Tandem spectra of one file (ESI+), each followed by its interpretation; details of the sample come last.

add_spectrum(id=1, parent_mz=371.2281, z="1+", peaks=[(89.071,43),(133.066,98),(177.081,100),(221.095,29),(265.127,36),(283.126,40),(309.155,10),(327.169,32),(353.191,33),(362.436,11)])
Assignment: The ion is C16H35O9+. This scan alone may not settle the call. Some main peaks are unassigned, so the spectrum may be mixed. RT 144 s.

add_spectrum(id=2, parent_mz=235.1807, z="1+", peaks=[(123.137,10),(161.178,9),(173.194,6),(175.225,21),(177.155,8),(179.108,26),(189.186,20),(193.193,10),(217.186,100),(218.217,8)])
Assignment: Best ion formula, uncertain: C14H23N2O+. This scan alone may not settle the call. RT 243 s.

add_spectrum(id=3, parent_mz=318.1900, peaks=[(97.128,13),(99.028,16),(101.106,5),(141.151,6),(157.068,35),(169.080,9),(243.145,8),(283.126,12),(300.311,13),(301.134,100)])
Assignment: The ion is C15H28NO6+. This scan alone may not settle the call. Some main peaks are unassigned, so the spectrum may be mixed. RT 55 s.

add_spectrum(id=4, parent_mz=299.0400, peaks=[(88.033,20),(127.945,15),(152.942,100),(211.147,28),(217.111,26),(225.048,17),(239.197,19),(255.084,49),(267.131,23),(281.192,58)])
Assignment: Reads as inorganic or metal-containing ion. This scan alone may not settle the call. RT 170 s.

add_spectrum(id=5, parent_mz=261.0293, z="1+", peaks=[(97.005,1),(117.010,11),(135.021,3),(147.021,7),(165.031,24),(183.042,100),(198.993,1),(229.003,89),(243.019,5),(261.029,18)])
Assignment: Reads as metal adduct ion. RT 138 s.

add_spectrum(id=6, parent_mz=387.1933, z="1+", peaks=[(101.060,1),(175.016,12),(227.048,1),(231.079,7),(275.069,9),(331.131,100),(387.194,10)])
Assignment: Candidate ion formulas, none certain: C19H32O6P+, score 0.56; C24H28NaO3+, score 0.08. If C19H32O6P+: fragment formulas: 331.131 C15H24O6P+, 275.069 C11H16O6P+, 231.079 C10H16O4P+, 175.016 C6H8O4P+. Neutral losses: C4H8 to 331.131. RT 251 s.

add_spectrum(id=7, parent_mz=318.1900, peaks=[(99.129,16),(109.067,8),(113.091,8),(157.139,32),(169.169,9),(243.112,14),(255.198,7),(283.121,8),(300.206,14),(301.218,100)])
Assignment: The ion is C15H28NO6+. This scan alone may not settle the call. Some main peaks are unassigned, so the spectrum may be mixed. RT 117 s.

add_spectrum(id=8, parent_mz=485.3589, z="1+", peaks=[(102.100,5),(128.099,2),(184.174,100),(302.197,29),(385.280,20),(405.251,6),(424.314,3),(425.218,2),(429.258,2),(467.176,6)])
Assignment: The ion is C26H49N2O6+. This scan alone may not settle the call. RT 191 s.

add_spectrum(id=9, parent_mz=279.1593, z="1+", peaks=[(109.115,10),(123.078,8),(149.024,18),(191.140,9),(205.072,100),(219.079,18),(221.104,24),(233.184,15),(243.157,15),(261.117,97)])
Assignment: The ion is C16H23O4+. This scan alone may not settle the call. Some main peaks are unassigned, so the spectrum may be mixed. RT 68 s.

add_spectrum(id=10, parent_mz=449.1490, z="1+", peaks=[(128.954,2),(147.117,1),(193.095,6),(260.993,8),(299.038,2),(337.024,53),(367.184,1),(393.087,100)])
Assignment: Candidate ion formulas, none certain: C20H25N4O6S+, score 0.77. If right, neutral C20H24N4O6S, [M+H]+. If C20H25N4O6S+: main product ions: 393.087 C16H17N4O6S+, 337.024 C12H9N4O6S+, 260.993 C6H5N4O6S+. Neutral losses: C4H8 to 393.087. RT 170 s.

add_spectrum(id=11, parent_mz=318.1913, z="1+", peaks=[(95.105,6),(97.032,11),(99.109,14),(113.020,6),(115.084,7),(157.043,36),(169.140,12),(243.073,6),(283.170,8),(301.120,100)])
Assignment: The ion is C15H28NO6+. This scan alone may not settle the call. Some main peaks are unassigned, so the spectrum may be mixed. RT 31 s.

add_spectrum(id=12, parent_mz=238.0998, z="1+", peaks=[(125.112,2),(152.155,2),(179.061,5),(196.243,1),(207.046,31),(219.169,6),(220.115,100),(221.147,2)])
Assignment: The ion is C13H17ClNO+. This scan alone may not settle the call. Some main peaks are unassigned, so the spectrum may be mixed. RT 208 s.

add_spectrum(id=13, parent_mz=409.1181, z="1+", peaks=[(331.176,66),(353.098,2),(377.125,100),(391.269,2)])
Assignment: Reads as metal adduct ion. This scan alone may not settle the call. RT 253 s.

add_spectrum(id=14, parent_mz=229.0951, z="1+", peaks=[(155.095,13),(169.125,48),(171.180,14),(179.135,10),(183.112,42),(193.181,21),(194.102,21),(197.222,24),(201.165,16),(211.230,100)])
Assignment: The ion is C11H14N2NaO2+. This ion alone may not settle the call. RT 195 s.

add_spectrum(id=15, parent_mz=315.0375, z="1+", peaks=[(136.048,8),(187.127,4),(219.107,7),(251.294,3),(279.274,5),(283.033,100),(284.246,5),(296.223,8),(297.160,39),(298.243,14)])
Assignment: Best ion formula, uncertain: C7H18NaO8P2+. This scan alone may not settle the call. RT 144 s.

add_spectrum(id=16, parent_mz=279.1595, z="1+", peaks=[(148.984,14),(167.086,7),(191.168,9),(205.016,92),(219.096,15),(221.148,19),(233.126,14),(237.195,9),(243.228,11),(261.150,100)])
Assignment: Best ion formula, uncertain: C16H23O4+. RT 37 s.

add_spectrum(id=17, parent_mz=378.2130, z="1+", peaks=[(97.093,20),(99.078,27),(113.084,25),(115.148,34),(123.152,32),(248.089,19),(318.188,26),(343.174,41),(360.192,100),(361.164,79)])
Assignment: Best ion formula, uncertain: C17H32NO8+. This scan alone may not settle the call. RT 96 s.

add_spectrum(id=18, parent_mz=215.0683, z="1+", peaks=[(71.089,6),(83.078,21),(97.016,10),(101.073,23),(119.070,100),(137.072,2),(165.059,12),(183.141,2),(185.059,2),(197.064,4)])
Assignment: Candidate ion formulas, none certain: C6H16O6P+, score 0.13. Fragments with one fitting formula: 119.070 C5H11O3+. RT 147 s.

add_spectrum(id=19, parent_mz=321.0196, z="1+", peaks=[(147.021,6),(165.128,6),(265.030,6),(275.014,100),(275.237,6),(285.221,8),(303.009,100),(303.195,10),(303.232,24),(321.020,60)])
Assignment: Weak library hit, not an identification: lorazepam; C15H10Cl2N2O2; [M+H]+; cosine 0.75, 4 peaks. Candidate ion formulas, none certain: C15H11Cl2N2O2+, score 0.55. If right, neutral C15H10Cl2N2O2, [M+H]+. If C15H11Cl2N2O2+: fragments: 303.009 C15H9Cl2N2O+, 275.014 C14H9Cl2N2+, 265.030 C13H11Cl2N2+. Neutral losses: H2O to 303.009, CH2O2 to 275.014. RT 205 s.

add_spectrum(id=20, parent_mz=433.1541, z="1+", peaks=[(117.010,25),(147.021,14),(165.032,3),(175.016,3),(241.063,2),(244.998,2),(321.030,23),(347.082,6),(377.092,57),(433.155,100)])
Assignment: Best ion formula, uncertain: C19H31O7P2+. RT 266 s.
Peaks:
  147.021: C5H8O3P+
  165.032: C5H10O4P+
  175.016: C6H8O4P+
  321.030: C11H15O7P2+
  347.082: C14H21O6P2+ (loss of C5H10O)
  377.092: C15H23O7P2+ (loss of C4H8)
  433.155: C19H31O7P2+ precursor
Chance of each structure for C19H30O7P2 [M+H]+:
  16% CC(C)(C)c1ccc(OP2(=O)OCC3(COP(=O)(O)C3)CO2)c(C(C)(C)C)c1 (in silico)
  84% none of these

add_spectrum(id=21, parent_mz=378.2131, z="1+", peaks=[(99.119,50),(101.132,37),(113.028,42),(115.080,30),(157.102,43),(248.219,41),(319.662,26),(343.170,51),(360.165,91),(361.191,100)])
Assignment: Best ion formula, uncertain: C17H32NO8+. This scan alone may not settle the call. RT 121 s.

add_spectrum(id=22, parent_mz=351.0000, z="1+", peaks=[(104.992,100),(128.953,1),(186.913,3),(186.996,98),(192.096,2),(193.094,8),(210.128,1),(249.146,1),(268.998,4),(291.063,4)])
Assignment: Likely salt cluster ion: C8H12O8Na5+. RT 164 s.

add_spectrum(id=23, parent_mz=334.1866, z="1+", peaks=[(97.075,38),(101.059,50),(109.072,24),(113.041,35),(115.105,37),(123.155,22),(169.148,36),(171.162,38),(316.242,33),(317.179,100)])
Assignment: Not annotated. RT 52 s.

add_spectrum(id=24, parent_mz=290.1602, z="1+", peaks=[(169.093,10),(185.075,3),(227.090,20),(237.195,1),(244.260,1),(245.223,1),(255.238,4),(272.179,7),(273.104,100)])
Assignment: The ion is C13H24NO6+. This scan alone may not settle the call. Some main peaks are unassigned, so the spectrum may be mixed. RT 47 s.

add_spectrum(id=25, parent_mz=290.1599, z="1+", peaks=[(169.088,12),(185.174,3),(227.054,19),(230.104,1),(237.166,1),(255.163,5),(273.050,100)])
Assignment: The ion is C13H24NO6+. This scan alone may not settle the call. Some main peaks are unassigned, so the spectrum may be mixed. RT 106 s.

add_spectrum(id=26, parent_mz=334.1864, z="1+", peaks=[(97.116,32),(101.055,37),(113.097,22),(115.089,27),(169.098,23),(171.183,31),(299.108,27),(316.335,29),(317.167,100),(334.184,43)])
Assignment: Fragments with one fitting formula: 169.098 C8H13N2O2+, 113.097 C7H13O+. RT 16 s.

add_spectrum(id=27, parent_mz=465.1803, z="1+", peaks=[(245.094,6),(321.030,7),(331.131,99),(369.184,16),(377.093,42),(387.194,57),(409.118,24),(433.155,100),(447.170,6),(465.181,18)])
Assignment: Candidate ion formulas, none certain: C20H35O8P2+, score 0.67. If right, neutral C20H34O8P2, [M+H]+. If C20H35O8P2+: fragments: 447.170 C20H33O7P2+, 433.155 C19H31O7P2+, 409.118 C16H27O8P2+, 377.093 C15H23O7P2+, 369.184 C19H30O5P+, 321.030 C11H15O7P2+, 245.094 C11H18O4P+. Neutral losses: CH4O to 433.155, C4H8 to 409.118. RT 258 s.

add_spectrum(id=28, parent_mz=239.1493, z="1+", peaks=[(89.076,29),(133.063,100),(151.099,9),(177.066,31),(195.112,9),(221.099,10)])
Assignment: The ion is C10H23O6+. This scan alone may not settle the call. Some main peaks are unassigned, so the spectrum may be mixed. RT 145 s.

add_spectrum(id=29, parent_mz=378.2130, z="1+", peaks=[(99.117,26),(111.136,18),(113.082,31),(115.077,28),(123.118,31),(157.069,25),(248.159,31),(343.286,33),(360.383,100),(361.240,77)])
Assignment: Fragments with one fitting formula: 113.082 C4H9N4+, 99.117 C7H15+. RT 71 s.

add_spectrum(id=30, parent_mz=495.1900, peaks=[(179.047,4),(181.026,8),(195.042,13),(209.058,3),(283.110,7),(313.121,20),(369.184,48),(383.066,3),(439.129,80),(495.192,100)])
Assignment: Candidate ion formulas, none certain: C21H37O9P2+, score 0.75. If right, neutral C21H36O9P2, [M+H]+. If C21H37O9P2+: main product ions: 439.129 C17H29O9P2+, 383.066 C13H21O9P2+, 369.184 C19H30O5P+, 313.121 C15H22O5P+, 283.110 C14H20O4P+, 209.058 C7H14O5P+, 195.042 C6H12O5P+, 181.026 C5H10O5P+, 179.047 C6H12O4P+. Neutral losses: C4H8 to 439.129. RT 259 s.

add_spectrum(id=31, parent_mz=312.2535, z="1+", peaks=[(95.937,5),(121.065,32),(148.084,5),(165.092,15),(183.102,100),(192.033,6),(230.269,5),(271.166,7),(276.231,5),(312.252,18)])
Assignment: Tentatively NP-40, CC(C)(C)CC(C)(C)c1ccc(OCCOCCO)cc1 or a related isomer (C18H30O3, [M+NH4]+). RT 233 s.
Peaks:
  121.065: C8H9O+
  165.092: C10H13O2+
  183.102: C10H15O3+
  312.252: C18H34NO3+ precursor
Chance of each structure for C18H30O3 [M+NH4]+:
  43% NP-40, CC(C)(C)CC(C)(C)c1ccc(OCCOCCO)cc1
  57% none of these

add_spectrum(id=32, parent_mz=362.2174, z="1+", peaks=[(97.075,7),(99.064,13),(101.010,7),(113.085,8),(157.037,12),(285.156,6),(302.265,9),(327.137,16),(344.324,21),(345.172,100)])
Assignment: The ion is C17H32NO7+. This scan alone may not settle the call. Some main peaks are unassigned, so the spectrum may be mixed. RT 85 s.

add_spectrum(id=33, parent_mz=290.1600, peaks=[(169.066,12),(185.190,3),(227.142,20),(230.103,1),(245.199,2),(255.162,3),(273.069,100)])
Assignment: The ion is C13H24NO6+. This scan alone may not settle the call. Some main peaks are unassigned, so the spectrum may be mixed. RT 10 s.

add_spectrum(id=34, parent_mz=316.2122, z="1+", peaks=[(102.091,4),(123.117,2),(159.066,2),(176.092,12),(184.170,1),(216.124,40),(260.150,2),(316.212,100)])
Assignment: Tentatively COC(=O)CCC(=O)OCCN1C(C)(C)CC(O)CC1(C)C (C16H29NO5, [M+H]+). RT 187 s.
Peaks:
  102.091: C5H12NO+
  123.117: C9H15+
  159.066: C7H11O4+
  176.092: C7H14NO4+
  216.124: C10H18NO4+
  260.150: C12H22NO5+ (loss of C4H8)
  316.212: C16H30NO5+ precursor
Chance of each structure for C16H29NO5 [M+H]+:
  65% COC(=O)CCC(=O)OCCN1C(C)(C)CC(O)CC1(C)C
  6% C=C(CC(=O)OC)OOCCN1C(C)(C)CC(O)CC1(C)C
  3% COC(=O)CCC(=O)OCCN1C(C)(C)CCC(O)C1(C)C
  26% none of these

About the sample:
MS platform: LTQ Velos ETD
Preparation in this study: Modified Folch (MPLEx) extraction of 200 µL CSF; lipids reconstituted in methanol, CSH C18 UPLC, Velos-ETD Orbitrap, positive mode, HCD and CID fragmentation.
Method: lipidomics LC-MS/MS positive mode
Run type: pooled QC
Study: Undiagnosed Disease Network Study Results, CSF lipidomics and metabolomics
